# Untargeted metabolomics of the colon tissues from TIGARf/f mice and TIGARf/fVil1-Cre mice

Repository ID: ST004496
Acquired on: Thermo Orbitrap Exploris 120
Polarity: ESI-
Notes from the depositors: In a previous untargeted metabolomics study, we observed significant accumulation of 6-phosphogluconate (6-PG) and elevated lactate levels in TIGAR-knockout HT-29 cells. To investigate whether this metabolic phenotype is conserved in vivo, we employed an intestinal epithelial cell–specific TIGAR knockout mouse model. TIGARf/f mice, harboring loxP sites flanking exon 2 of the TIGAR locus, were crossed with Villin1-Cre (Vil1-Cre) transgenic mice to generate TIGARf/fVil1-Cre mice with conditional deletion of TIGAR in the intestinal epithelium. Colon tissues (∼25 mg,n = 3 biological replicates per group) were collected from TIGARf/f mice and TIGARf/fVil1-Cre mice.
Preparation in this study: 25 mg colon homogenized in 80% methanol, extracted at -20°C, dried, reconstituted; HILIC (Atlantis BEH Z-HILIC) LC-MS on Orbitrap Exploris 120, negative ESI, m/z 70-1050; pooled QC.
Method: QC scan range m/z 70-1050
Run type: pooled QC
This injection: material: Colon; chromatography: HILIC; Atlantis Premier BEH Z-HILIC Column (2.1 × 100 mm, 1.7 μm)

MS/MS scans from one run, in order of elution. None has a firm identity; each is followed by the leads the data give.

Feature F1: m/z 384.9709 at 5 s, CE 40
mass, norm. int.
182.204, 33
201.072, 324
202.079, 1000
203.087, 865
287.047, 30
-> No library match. Candidate ion formulas, none certain: C16H11Cl2O5S- (score 0.17, explains 88%).

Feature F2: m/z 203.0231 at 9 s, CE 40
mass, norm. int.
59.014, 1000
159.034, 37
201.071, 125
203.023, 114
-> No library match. Candidate ion formulas, none certain: C4H11O7S- (score 0.40, explains 50%). By mass alone: 59.014 C2H3O2-.

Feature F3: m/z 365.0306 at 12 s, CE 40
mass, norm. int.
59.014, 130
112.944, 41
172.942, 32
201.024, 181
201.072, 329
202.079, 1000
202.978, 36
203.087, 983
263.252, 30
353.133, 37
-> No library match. Candidate ion formulas, none certain: C22H12Cl2F- (score 0.24, explains 70%). By mass alone: 59.014 C2H3O2-.

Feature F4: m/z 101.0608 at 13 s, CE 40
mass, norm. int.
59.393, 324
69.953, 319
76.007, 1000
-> Ion formula C5H9O2-; adduct and structure open. This scan alone may not settle the call. Some main peaks are unassigned, so the spectrum may be mixed.

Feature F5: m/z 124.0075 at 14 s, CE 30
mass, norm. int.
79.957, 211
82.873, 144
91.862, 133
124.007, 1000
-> Ion formula probably C2H6NO3S-. The spectrum may be mixed.

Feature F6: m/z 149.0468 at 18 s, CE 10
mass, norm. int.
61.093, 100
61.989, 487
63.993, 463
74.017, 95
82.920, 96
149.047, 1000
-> Ion formula probably C6H5N4O-. The spectrum may be mixed.

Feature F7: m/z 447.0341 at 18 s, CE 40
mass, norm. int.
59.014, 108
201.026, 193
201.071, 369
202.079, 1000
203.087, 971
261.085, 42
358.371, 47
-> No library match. No formula scored well. By mass alone: 59.014 C2H3O2-.

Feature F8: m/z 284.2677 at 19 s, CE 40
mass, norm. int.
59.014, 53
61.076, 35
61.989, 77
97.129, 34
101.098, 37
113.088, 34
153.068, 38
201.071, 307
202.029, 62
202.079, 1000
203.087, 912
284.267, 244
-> Ion formula C18H35O2-; adduct and structure open. The selected precursor is its M+1 isotope peak. The spectrum may be mixed.

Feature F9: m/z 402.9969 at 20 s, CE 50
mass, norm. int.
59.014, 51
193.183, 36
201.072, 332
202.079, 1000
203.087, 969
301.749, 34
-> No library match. Candidate ion formulas, none certain: C22H12BrO3- (score 0.26, explains 88%). By mass alone: 59.014 C2H3O2-.

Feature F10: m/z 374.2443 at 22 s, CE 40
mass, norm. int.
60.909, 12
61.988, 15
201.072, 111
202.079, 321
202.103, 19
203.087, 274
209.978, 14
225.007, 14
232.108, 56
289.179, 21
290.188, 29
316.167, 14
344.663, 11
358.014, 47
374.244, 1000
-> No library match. Candidate ion formulas, none certain: C21H32N3O3- (score 0.52, explains 61%). Top candidate: [M-H]- of C21H33N3O3. If C21H32N3O3-: fragments: 316.167 C17H22N3O3-, 290.188 C16H24N3O2-.

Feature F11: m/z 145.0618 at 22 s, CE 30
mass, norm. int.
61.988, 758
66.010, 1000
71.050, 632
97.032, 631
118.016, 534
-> Ion formula probably C5H9N2O3-. The spectrum may be mixed.

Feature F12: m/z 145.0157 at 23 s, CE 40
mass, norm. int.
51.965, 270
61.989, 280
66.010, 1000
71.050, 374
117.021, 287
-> Ion formula probably C6HN4O-.

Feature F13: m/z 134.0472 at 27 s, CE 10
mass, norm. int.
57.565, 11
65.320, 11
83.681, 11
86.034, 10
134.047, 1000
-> Ion formula C5H4N5-; adduct and structure open. This scan alone may not settle the call.

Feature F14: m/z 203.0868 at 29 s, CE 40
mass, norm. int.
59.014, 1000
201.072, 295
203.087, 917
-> Ion formula C16H11-; adduct and structure open. Possibly formed in the source.

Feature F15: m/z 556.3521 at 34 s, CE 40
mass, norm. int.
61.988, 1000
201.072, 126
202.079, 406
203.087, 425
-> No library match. Candidate ion formulas, none certain: C26H54NO9S- (score 0.16, explains 76%).
